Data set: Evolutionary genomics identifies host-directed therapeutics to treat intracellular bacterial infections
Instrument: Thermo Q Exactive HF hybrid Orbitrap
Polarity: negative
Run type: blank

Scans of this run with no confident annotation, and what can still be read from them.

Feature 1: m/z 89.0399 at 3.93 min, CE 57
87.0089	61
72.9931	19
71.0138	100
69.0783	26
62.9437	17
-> No confident match or formula. The spectrum may be mixed.

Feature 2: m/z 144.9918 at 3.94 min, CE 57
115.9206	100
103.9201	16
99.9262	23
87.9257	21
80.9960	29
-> Ion formula probably C3HF4O2-. A better scan would help confirm this. Some main peaks are unassigned, so the spectrum may be mixed. The spectrum may be mixed.

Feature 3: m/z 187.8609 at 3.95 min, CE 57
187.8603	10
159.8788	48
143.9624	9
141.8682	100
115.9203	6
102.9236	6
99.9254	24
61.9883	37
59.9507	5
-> Likely inorganic or metal-containing ion. (p = 0.80)

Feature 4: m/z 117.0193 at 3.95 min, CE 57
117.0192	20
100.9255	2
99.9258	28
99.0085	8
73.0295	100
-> [M-H]- of C4H6O4, probably Succinic acid, O=C(O)CCC(=O)O. (p = 0.75).
Chance of each structure for C4H6O4 [M-H]-: Succinic acid, O=C(O)CCC(=O)O, p=0.75 | not listed, p=0.25
Assigned peaks: 73.0295 C3H5O2- (CO2 lost) | 99.0085 C4H3O3- (H2O lost) | 117.0192 precursor

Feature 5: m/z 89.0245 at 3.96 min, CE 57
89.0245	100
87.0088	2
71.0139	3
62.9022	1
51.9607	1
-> [M-H]- of C3H6O3; a weak lead is Dihydroxyacetone, O=C(CO)CO or something close to it.

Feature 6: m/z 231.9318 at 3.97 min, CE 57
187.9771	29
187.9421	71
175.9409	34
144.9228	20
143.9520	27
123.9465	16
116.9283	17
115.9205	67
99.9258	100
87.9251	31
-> Likely inorganic or metal-containing ion. (p = 0.80)

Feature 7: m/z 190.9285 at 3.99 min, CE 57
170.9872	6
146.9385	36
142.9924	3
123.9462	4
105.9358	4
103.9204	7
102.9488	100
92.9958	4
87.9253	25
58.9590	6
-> Likely inorganic or metal-containing ion. (p = 0.80)

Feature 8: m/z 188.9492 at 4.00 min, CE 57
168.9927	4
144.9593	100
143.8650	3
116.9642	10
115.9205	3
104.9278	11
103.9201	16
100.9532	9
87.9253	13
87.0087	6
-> Likely inorganic or metal-containing ion. (p = 0.80)

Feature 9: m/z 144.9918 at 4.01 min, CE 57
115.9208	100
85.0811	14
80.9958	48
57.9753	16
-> Ion C3HF4O2-, likely [M-H]- of C3H2F4O2; structure open. Some main peaks are unassigned, so the spectrum may be mixed. The spectrum may be mixed.

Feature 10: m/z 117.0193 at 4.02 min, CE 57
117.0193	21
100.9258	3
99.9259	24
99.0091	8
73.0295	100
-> [M-H]- of C4H6O4, probably Succinic acid, O=C(O)CCC(=O)O. (p = 0.75).
Chance of each structure for C4H6O4 [M-H]-: Succinic acid, O=C(O)CCC(=O)O, p=0.75 | not listed, p=0.25
Assigned peaks: 73.0295 C3H5O2- (CO2 lost) | 99.0091 C4H3O3- (H2O lost) | 117.0193 precursor

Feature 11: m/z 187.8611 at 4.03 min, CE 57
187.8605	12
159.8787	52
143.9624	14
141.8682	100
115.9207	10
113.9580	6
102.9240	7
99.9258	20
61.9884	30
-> Likely inorganic or metal-containing ion. (p = 0.80)

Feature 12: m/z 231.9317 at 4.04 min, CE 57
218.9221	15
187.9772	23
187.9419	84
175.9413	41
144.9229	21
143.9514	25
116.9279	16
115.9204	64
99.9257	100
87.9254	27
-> Likely inorganic or metal-containing ion. (p = 0.80)

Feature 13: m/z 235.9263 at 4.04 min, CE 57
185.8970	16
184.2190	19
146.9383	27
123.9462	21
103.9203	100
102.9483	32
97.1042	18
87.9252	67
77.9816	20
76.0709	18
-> Likely inorganic or metal-containing ion. (p = 0.80)

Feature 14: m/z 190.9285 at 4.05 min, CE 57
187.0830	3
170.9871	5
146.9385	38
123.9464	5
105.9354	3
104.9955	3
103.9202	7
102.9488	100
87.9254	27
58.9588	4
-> Likely inorganic or metal-containing ion. (p = 0.80)

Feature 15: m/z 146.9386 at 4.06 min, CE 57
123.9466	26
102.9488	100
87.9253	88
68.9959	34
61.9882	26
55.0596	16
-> Likely iron adduct ion: FeC2H3O4-. (p = 0.96)

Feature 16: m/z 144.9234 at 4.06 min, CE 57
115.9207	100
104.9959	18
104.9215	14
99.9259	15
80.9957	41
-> Likely inorganic or metal-containing ion. (p = 0.65) The spectrum may be mixed.

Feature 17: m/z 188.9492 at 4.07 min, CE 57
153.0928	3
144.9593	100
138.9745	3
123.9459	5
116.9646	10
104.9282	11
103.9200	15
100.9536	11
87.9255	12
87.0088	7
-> Likely inorganic or metal-containing ion. (p = 0.80)

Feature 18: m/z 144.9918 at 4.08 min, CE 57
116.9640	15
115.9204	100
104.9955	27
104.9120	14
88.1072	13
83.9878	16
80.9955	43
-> Ion formula probably C3HF4O2-. A better scan would help confirm this. Some main peaks are unassigned, so the spectrum may be mixed. The spectrum may be mixed.

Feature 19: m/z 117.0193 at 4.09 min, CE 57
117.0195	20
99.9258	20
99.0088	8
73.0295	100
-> [M-H]- of C4H6O4, probably Succinic acid, O=C(O)CCC(=O)O. (p = 0.75).
Chance of each structure for C4H6O4 [M-H]-: Succinic acid, O=C(O)CCC(=O)O, p=0.75 | not listed, p=0.25
Assigned peaks: 73.0295 C3H5O2- (CO2 lost) | 99.0088 C4H3O3- (H2O lost) | 117.0195 precursor

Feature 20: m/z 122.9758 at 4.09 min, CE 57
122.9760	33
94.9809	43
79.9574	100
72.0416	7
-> Ion C2H3O4S-, likely [M-H]- of C2H4O4S; structure open. (p = 0.89).
Chance of each structure for C2H4O4S [M-H]-: Sulfoacetaldehyde, O=CCS(=O)(=O)O, p=0.40 | not listed, p=0.60
Assigned peaks: 94.9809 CH3O3S- (CO lost) | 122.9760 precursor

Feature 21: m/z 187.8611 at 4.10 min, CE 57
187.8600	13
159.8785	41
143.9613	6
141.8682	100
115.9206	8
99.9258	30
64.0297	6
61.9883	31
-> Likely inorganic or metal-containing ion. (p = 0.80)

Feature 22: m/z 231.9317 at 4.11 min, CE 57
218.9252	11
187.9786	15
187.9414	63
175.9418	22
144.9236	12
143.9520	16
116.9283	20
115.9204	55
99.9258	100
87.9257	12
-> Likely inorganic or metal-containing ion. (p = 0.80)

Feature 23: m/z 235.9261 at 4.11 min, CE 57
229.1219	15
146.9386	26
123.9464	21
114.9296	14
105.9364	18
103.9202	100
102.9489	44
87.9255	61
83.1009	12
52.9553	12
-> Likely inorganic or metal-containing ion. (p = 0.80)

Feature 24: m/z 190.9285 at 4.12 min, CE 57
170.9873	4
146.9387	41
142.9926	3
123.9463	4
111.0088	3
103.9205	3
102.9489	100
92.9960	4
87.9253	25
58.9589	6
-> Likely inorganic or metal-containing ion. (p = 0.80)

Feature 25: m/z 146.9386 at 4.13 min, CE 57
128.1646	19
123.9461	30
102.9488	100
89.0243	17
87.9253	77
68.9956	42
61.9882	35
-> Likely iron adduct ion: FeC2H3O4-. (p = 0.96)

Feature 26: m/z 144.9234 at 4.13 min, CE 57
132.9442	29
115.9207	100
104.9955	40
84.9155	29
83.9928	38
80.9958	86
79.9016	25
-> Likely iron adduct ion: FeC2HO4-. A better scan would help confirm this. (p = 0.94) The spectrum may be mixed.

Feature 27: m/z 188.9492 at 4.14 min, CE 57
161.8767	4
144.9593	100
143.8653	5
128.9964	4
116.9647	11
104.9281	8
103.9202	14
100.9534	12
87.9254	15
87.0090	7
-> Likely inorganic or metal-containing ion. (p = 0.80)

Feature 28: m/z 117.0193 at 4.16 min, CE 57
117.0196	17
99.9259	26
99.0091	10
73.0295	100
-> [M-H]- of C4H6O4, probably Succinic acid, O=C(O)CCC(=O)O. (p = 0.75).
Chance of each structure for C4H6O4 [M-H]-: Succinic acid, O=C(O)CCC(=O)O, p=0.75 | not listed, p=0.25
Assigned peaks: 73.0295 C3H5O2- (CO2 lost) | 99.0091 C4H3O3- (H2O lost) | 117.0196 precursor

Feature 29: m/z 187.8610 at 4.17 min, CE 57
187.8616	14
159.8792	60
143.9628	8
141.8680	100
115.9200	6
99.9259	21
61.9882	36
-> Likely inorganic or metal-containing ion. (p = 0.80)

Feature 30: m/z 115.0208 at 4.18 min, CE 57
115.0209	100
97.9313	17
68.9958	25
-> Likely inorganic or metal-containing ion. A better scan would help confirm this. (p = 0.78)

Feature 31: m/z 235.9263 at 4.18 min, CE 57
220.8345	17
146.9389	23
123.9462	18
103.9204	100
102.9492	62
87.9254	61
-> Likely inorganic or metal-containing ion. (p = 0.80)

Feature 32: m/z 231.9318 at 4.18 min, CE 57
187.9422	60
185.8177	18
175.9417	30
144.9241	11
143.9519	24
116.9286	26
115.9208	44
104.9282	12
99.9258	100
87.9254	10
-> Likely inorganic or metal-containing ion. (p = 0.80)

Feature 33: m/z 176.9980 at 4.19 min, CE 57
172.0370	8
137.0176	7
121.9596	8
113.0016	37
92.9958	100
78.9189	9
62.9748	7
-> Ion formula probably C4H2F5O2-. (p = 0.82).
Assigned peaks: 92.9958 C3F3- (CH2F2O2 lost) | 113.0016 C3HF4- (CHFO2 lost)

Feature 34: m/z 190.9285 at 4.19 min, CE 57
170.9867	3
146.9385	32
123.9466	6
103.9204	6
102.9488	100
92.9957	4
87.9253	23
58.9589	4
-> Likely inorganic or metal-containing ion. (p = 0.80)
